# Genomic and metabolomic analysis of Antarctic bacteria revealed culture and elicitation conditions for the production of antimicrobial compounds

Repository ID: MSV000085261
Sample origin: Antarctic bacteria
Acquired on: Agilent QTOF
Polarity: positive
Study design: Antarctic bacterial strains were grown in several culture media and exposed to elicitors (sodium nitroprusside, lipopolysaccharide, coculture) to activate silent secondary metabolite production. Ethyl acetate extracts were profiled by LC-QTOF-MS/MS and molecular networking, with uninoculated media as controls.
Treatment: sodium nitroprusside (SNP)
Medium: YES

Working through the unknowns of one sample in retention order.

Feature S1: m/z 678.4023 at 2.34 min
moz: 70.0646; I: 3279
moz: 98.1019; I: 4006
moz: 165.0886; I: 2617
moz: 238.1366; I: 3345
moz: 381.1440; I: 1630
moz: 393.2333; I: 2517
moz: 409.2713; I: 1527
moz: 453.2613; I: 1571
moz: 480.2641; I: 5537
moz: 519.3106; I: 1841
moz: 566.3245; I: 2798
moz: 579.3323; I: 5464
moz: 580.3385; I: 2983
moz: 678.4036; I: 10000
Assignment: Ion formula probably C32H57N5NaO9+. Another ion of the same compound would help confirm this.

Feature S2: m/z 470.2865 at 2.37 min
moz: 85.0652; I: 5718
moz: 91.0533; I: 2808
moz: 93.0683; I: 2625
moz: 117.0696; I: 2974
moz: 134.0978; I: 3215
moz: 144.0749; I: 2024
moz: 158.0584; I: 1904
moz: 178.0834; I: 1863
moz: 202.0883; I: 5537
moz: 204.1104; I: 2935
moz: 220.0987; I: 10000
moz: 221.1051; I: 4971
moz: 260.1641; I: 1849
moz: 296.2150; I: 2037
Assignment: Ion formula probably C28H40NO5+. A better scan would help confirm this.

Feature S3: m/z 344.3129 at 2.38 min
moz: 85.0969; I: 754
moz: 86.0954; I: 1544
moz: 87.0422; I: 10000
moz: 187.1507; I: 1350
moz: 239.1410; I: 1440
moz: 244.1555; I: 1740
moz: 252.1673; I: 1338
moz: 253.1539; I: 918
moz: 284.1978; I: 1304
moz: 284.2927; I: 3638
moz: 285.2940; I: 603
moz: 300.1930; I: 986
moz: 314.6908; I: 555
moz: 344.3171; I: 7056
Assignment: Ion formula probably C20H42NO3+. A better scan would help confirm this.
